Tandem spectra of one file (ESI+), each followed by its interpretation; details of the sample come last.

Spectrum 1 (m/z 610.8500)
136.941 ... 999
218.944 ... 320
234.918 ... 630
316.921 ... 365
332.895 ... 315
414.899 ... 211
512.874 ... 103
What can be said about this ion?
Reads as inorganic or metal-containing ion. (p = 0.80). It comes off at 899 s.

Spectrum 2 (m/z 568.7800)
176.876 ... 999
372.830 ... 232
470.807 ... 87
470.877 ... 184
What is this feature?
Reads as inorganic or metal-containing ion. (p = 0.80). It comes off at 913 s.

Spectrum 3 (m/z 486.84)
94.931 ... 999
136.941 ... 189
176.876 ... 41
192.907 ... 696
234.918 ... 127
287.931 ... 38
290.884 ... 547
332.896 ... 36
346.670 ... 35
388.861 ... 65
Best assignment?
Reads as inorganic or metal-containing ion. (p = 0.80). It comes off at 943 s.

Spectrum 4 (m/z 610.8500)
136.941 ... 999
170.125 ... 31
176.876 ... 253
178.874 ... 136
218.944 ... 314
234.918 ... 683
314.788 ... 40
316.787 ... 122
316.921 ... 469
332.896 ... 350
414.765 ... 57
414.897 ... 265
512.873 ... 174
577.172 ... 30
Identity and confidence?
Reads as inorganic or metal-containing ion. (p = 0.80). It comes off at 945 s.

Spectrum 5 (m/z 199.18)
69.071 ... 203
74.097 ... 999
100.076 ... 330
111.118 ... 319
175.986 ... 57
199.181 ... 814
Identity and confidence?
Fragments with one fitting formula: 111.118 C8H15+, 100.076 C5H10NO+, 74.097 C4H12N+. It comes off at 949 s.

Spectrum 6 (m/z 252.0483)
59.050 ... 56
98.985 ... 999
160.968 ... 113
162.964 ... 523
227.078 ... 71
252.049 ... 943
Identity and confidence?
Reads as inorganic or metal-containing ion. (p = 0.80). It comes off at 952 s.

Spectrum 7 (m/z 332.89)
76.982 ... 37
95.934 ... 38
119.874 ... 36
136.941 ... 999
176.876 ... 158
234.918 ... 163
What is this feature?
Reads as inorganic or metal-containing ion. (p = 0.65). It comes off at 957 s.

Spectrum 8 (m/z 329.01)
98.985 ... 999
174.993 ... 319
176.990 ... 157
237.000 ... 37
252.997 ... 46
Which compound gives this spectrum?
Not annotated. It comes off at 961 s.

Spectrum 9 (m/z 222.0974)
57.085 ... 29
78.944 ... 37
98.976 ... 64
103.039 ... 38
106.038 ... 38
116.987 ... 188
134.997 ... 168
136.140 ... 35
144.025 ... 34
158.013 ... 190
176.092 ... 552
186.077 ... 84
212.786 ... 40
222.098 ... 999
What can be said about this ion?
Fragments with one fitting formula: 103.039 C4H7O3+. It comes off at 967 s.

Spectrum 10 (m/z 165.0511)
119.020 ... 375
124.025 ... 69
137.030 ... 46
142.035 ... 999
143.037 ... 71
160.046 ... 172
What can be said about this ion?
Likely magnesium adduct ion: MgC6H9N2O2+. (p = 0.94). It comes off at 968 s.

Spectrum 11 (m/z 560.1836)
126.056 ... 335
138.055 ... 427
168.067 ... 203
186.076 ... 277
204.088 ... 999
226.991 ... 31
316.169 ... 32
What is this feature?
Fragments with one fitting formula: 168.067 C8H10NO3+, 138.055 C7H8NO2+, 126.056 C6H8NO2+. It comes off at 972 s.

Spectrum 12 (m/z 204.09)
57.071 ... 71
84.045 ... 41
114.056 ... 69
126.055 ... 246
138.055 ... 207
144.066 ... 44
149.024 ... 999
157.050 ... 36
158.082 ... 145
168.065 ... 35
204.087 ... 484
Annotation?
No confident match or formula. It comes off at 972 s.

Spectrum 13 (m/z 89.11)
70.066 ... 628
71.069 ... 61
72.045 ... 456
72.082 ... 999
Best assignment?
Fragments with one fitting formula: 72.082 C4H10N+. It comes off at 983 s.

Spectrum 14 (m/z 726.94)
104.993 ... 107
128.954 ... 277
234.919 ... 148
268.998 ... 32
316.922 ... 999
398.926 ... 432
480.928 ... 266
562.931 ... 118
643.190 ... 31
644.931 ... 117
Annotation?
Likely salt cluster ion: C14H24O18PNa6K2+. (p = 0.56). It comes off at 1015 s.

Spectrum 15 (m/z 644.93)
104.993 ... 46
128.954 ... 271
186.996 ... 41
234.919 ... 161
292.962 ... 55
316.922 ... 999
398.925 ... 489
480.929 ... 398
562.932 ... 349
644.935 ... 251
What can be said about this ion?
Reads as inorganic or metal-containing ion. (p = 0.80). It comes off at 1017 s.

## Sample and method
Sample origin: Cellulomonas_sp
Mass spectrometer: Q Exactive
Preparation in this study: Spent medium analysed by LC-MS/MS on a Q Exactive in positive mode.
Material: spent medium
Method: Q Exactive, positive mode, LC-MS/MS
Treatment: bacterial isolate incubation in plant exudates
Strain: URHD0024
Study: Avena isolates exudates uptake
MassIVE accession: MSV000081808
